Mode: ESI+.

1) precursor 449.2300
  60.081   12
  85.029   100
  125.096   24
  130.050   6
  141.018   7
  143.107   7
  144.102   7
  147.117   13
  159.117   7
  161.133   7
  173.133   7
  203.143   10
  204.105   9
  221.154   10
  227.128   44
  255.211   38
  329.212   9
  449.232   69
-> Low-mass fragments fit 173.133 C13H17+, 161.133 C12H17+, 159.117 C12H15+, 147.117 C11H15+, 144.102 C7H14NO2+, 130.050 C5H8NO3+, 125.096 C8H13O+, 85.029 C4H5O2+, 60.081 C3H10N+. Commonly read as 85.029 (the acylcarnitine marker), though other structures fit. No confident formula. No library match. Retention 2.9 min.

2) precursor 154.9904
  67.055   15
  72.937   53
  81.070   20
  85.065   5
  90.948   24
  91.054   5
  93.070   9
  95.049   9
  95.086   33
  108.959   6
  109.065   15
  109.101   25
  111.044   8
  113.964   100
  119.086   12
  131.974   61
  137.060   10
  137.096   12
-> Probably not a sample metabolite as such: iron adduct ion, FeC4H7N2O+. Estimated probability 0.95. Retention 2.9 min.

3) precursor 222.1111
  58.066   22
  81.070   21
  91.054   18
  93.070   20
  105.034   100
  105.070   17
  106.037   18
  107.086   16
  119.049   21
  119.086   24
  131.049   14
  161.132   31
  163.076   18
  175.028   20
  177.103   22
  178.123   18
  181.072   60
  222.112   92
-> Low-mass fragments fit 119.086 C9H11+, 107.086 C8H11+, 105.070 C8H9+, 93.070 C7H9+, 91.054 C7H7+, 81.070 C6H9+, 58.066 C3H8N+. Commonly read as 91.054 (benzyl or tropylium), though other structures fit. No confident formula. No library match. Retention 3.0 min.

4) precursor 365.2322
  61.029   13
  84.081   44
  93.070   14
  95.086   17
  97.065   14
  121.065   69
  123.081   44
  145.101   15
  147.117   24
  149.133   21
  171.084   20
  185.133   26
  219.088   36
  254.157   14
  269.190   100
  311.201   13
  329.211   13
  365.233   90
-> Neutral losses: 2 H2O to 329.211, 3 H2O to 311.201. Low-mass fragments fit 149.133 C11H17+, 147.117 C11H15+, 145.101 C11H13+, 123.081 C8H11O+, 121.065 C8H9O+, 97.065 C6H9O+, 95.086 C7H11+, 93.070 C7H9+, 84.081 C5H10N+, 61.029 C2H5O2+. Commonly read as 84.081 (lysine or pipecolate immonium), though other structures fit. No confident formula. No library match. Retention 3.0 min.

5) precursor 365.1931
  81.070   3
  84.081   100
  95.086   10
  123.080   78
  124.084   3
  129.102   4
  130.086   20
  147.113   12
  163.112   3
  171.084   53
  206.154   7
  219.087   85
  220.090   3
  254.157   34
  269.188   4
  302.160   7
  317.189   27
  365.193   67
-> Ion C16H33N2O3S2+, likely [M+H]+ of C16H32N2O3S2; structure open. Class: Carboxylic acids and derivatives. Estimated probability 0.78. Retention 3.0 min.
Annotated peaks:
- 84.081 C5H10N+
- 95.086 C7H11+
- 123.080 C8H11O+
- 129.102 C6H13N2O+
- 130.086 C6H12NO2+
- 147.113 C6H15N2O2+
- 171.084 C9H15OS+
- 206.154 C13H20NO+
- 219.087 C10H19OS2+
- 254.157 C14H24NOS+
- 302.160 C15H28NOS2+ (CH5NO2 lost)
- 317.189 C15H29N2O3S+ (CH4S lost)
- 365.193 C16H33N2O3S2+ precursor
Chance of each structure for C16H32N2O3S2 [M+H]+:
- CSCCC(CCCCC(=O)NCCCCC(N)C(=O)O)SC (in silico) (0.18)
- not listed (0.82)

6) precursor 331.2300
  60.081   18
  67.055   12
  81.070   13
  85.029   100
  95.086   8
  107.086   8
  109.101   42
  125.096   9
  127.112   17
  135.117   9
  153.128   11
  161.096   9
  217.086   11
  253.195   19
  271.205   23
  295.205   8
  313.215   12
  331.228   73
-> Low-mass fragments fit 153.128 C10H17O+, 125.096 C8H13O+, 109.101 C8H13+, 107.086 C8H11+, 95.086 C7H11+, 85.029 C4H5O2+, 81.070 C6H9+, 67.055 C5H7+, 60.081 C3H10N+. Commonly read as 85.029 (the acylcarnitine marker), though other structures fit. No confident formula. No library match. Retention 2.9 min.

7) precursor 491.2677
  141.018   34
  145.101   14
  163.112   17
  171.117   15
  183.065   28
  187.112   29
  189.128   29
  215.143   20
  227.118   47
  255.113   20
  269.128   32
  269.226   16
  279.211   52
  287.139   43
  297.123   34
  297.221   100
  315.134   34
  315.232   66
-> Low-mass fragments fit 171.117 C13H15+, 145.101 C11H13+. No confident formula. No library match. Retention 2.9 min.

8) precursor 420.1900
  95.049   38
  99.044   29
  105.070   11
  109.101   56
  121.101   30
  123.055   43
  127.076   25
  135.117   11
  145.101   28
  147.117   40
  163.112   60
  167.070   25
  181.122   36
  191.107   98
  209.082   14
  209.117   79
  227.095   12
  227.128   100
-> Low-mass fragments fit 163.112 C11H15O+, 147.117 C11H15+, 145.101 C11H13+, 135.117 C10H15+, 127.076 C7H11O2+, 123.055 C6H7N2O+, 121.101 C9H13+, 109.101 C8H13+, 105.070 C8H9+, 99.044 C5H7O2+, 95.049 C6H7O+. No confident formula. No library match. Retention 3.0 min.

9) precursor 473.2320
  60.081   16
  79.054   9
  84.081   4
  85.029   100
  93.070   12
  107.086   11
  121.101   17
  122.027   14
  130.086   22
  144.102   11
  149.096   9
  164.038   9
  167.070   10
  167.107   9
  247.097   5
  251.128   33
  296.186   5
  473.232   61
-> Ion formula probably C22H37N2O7S+. Estimated probability 0.78. Retention 3.0 min.
Annotated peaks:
- 60.081 C3H10N+
- 79.054 C6H7+
- 84.081 C5H10N+
- 85.029 C4H5O2+
- 93.070 C7H9+
- 107.086 C8H11+
- 121.101 C9H13+
- 122.027 C3H8NO2S+
- 130.086 C6H12NO2+
- 144.102 C7H14NO2+
- 149.096 C10H13O+
- 164.038 C5H10NO3S+
- 167.070 C9H11O3+
- 167.107 C10H15O2+
- 247.097 C14H15O4+
- 251.128 C14H19O4+
- 296.186 C16H26NO4+
- 473.232 C22H37N2O7S+ precursor
Chance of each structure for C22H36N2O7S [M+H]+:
- CCC=CCC=CC(CC(=O)OC(CC(=O)[O-])C[N+](C)(C)C)SCC(NC(C)=O)C(=O)O (in silico) (0.13)
- not listed (0.87)

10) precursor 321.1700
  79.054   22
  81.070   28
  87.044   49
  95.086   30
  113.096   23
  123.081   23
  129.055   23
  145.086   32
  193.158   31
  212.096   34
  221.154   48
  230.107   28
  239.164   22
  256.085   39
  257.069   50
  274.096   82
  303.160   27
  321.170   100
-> Ion formula probably C18H25O5+. This scan alone may not settle the call. Estimated probability 0.79. Retention 3.0 min.
Annotated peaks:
- 79.054 C6H7+
- 81.070 C6H9+
- 87.044 C4H7O2+
- 95.086 C7H11+
- 113.096 C7H13O+
- 123.081 C8H11O+
- 129.055 C6H9O3+
- 145.086 C7H13O3+
- 193.158 C13H21O+
- 221.154 C14H21O2+
- 239.164 C14H23O3+ (C4H2O2 lost)
- 303.160 C18H23O4+ (H2O lost)
- 321.170 C18H25O5+ precursor

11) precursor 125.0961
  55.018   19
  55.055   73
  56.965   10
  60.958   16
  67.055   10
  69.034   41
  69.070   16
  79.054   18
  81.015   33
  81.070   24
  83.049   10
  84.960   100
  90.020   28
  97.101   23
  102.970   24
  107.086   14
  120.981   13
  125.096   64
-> Ion formula C8H13O+; adduct and structure open. Estimated probability 1.00. Retention 3.0 min.
Annotated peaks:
- 55.018 C3H3O+ (C5H10 lost)
- 55.055 C4H7+ (C4H6O lost)
- 67.055 C5H7+ (C3H6O lost)
- 69.034 C4H5O+ (C4H8 lost)
- 69.070 C5H9+ (C3H4O lost)
- 79.054 C6H7+ (C2H6O lost)
- 81.070 C6H9+ (C2H4O lost)
- 83.049 C5H7O+ (C3H6 lost)
- 97.101 C7H13+ (CO lost)
- 107.086 C8H11+ (H2O lost)
- 125.096 C8H13O+ precursor

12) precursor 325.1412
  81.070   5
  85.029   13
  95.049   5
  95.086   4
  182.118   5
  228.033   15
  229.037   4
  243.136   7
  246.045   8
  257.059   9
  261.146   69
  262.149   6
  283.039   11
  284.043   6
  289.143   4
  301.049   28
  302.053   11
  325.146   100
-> Low-mass fragments fit 95.086 C7H11+, 95.049 C6H7O+, 85.029 C4H5O2+, 81.070 C6H9+. No confident formula. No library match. Retention 3.0 min.

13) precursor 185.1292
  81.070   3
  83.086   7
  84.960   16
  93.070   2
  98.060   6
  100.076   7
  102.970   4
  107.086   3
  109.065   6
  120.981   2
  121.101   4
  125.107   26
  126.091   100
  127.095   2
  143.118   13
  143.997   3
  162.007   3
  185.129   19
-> Ion C9H17N2O2+, likely [M+H]+ of C9H16N2O2; structure open. Estimated probability 0.80. Retention 3.0 min.
Annotated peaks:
- 83.086 C6H11+
- 98.060 C5H8NO+ (C4H9NO lost)
- 100.076 C5H10NO+ (C4H7NO lost)
- 109.065 C7H9O+ (C2H8N2O lost)
- 125.107 C7H13N2+ (C2H4O2 lost)
- 126.091 C7H12NO+ (C2H5NO lost)
- 143.118 C7H15N2O+ (C2H2O lost)
- 185.129 C9H17N2O2+ precursor
Chance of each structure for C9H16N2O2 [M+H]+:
- N-[3-(2-oxopyrrolidin-1-yl)propyl]acetamide, CC(=O)NCCCN1CCCC1=O (0.35)
- not listed (0.65)

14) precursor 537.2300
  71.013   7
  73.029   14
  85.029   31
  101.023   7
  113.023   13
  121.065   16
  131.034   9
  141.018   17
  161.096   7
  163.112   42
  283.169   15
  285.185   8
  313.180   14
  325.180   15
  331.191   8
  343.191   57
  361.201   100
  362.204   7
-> Ion formula probably C27H37O11+. Estimated probability 0.52. Retention 3.0 min.
Annotated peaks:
- 71.013 C3H3O2+
- 73.029 C3H5O2+
- 85.029 C4H5O2+
- 101.023 C4H5O3+
- 113.023 C5H5O3+
- 121.065 C8H9O+
- 131.034 C5H7O4+
- 141.018 C6H5O4+
- 161.096 C11H13O+
- 163.112 C11H15O+
- 283.169 C19H23O2+
- 285.185 C19H25O2+
- 313.180 C20H25O3+
- 325.180 C21H25O3+
- 331.191 C20H27O4+
- 343.191 C21H27O4+
- 361.201 C21H29O5+
Chance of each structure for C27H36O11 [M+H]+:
- Aldosterone 18-glucuronide, CC12CCC(=O)C=C1CCC1C2C2CC3(C(OC4OC(C(=O)O)C(O)C(O)C4O)O2)C(C(=O)CO)CCC13 (0.08)
- CC12CCC(=O)C=C1CCC1C2C(=O)CC2(C)C1CCC2(O)C(=O)COC1OC(C(=O)O)C(O)C(O)C1O (in silico) (0.05)
- not listed (0.87)

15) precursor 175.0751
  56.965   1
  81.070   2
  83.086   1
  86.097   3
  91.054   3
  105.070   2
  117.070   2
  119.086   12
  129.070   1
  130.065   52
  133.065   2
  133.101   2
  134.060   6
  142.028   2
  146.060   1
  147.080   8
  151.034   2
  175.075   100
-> Ion formula probably C11H11O2+. Retention 2.9 min.

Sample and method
Source: Homo sapiens
MS platform: Q Exactive
Preparation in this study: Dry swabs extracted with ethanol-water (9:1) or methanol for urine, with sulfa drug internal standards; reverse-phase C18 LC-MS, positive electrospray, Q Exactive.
Material: urine
Extract: methanol
Method: C18 positive ESI, Q Exactive
Clinical group: healthy
Data set: Amerindians UrbanizationGradient
Keywords: feces, urine, skin, urban
Accession: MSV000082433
